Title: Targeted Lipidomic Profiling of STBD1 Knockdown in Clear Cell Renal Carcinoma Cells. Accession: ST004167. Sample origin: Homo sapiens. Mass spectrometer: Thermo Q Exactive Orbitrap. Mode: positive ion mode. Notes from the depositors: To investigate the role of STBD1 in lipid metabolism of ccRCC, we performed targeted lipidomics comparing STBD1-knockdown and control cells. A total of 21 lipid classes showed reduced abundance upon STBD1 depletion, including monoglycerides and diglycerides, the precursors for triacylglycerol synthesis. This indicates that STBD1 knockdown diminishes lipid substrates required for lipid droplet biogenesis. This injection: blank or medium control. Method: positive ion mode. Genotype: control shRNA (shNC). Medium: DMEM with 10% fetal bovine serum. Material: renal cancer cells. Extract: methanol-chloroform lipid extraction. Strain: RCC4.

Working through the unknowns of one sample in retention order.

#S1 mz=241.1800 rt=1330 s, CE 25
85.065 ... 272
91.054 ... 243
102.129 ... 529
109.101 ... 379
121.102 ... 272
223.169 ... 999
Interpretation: Composition C14H25O3+; not identified further. The spectrum may be mixed.

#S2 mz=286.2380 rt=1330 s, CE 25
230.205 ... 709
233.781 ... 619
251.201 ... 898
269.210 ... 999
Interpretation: Tentative composition C16H32NO3+.

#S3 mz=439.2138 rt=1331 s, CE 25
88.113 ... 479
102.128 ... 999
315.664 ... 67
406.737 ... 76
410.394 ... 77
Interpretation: Low-mass fragments fit 102.128 C6H16N+, 88.113 C5H14N+.
